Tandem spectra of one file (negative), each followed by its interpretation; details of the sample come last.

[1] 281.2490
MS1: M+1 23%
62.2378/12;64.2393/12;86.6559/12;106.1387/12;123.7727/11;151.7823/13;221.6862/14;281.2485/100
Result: Ion formula probably C18H33O2-. A better scan would help confirm this. Retention 37 s. CE 30.

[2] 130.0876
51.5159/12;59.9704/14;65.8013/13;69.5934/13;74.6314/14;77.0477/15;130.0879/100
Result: Ion formula C6H12NO2-; adduct and structure open. A better scan would help confirm this. Retention 37 s. CE 30.

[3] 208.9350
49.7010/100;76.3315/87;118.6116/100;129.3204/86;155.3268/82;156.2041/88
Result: Ion formula probably C5H3Cl2N2OS-. A better scan would help confirm this. Much of the strong signal is not assigned to this ion. Retention 40 s. CE 30.

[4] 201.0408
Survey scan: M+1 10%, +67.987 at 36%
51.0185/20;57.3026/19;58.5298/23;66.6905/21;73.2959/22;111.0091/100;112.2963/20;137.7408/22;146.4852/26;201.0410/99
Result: Ion formula C8H9O6-; adduct and structure open. A better scan would help confirm this. Retention 37 s. CE 30.

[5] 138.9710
50.7119/4;67.7211/4;79.9579/11;94.9811/100 = CH3O3S- (loss of CO2);121.8278/5;124.7242/4;138.9711/59 = precursor
Result: Likely Sulfoacetic acid, O=C(O)CS(=O)(=O)O (C2H4O5S, [M-H]-). Likely class: Organic sulfonic acids and derivatives. (p = 0.79). Retention 39 s. CE 30.
Ranked candidates for C2H4O5S [M-H]-: Sulfoacetic acid, O=C(O)CS(=O)(=O)O, p=0.79; something else, p=0.21

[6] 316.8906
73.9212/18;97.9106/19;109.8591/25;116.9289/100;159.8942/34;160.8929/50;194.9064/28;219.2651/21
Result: Likely inorganic or metal-containing ion. (p = 0.80). Retention 39 s. CE 30.

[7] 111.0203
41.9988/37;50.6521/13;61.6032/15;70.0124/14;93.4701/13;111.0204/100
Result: Ion formula C4H3N2O2-; adduct and structure open. A better scan would help confirm this. Retention 36 s. CE 30.

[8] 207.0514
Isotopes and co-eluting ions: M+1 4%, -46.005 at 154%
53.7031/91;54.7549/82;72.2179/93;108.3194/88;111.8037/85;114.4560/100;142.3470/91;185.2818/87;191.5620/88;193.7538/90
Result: Ion formula C7H11O7-; adduct and structure open. A better scan would help confirm this. Much of the strong signal is not assigned to this ion. Retention 37 s. CE 30.

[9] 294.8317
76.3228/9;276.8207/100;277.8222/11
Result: Likely inorganic or metal-containing ion. A better scan would help confirm this. (p = 0.78). Retention 40 s. CE 30.

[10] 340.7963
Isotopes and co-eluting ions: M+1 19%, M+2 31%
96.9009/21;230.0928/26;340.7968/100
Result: Likely inorganic or metal-containing ion. A better scan would help confirm this. (p = 0.78). Retention 38 s. CE 30.

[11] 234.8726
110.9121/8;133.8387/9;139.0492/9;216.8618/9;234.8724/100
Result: Likely inorganic or metal-containing ion. (p = 0.65). Retention 36 s. CE 30.

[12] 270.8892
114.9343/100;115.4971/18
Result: Likely inorganic or metal-containing ion. A better scan would help confirm this. (p = 0.78). Retention 38 s. CE 30.

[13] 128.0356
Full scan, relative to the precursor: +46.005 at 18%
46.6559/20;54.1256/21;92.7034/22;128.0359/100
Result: Ion formula C5H6NO3-; adduct and structure open. A better scan would help confirm this. Retention 36 s. CE 30.

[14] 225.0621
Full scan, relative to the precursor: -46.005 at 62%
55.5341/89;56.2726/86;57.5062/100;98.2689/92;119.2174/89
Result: Ion formula C7H13O8-; adduct and structure open. A better scan would help confirm this. Much of the strong signal is not assigned to this ion. Retention 38 s. CE 30.

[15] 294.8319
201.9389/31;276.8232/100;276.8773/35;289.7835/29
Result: Likely inorganic or metal-containing ion. (p = 0.65). Retention 36 s. CE 30.

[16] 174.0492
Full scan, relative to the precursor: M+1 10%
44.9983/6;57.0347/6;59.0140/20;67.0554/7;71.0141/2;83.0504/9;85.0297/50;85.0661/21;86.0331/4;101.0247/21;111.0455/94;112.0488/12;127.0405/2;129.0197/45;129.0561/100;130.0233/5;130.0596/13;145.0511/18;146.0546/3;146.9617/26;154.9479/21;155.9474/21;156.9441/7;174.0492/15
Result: Likely formula C7H10O5 ([M-H]-, ion C7H9O5-). What was isolated is the M+1 isotope of that ion. (p = 0.92). Retention 37 s. CE 30.

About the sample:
Organism: Staphylococcus xylosus
Instrument: Thermo Orbitrap Exploris 120
Group: psychrophile
Method: negative ion mode
Strain: isolate E63
Material: sterilized milk culture
Treatment: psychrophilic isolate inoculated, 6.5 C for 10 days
Sample metadata: chromatography: Reversed phase; ACQUITY UPLC HSS T3 (150 x 2.1mm,1.8um)
Title: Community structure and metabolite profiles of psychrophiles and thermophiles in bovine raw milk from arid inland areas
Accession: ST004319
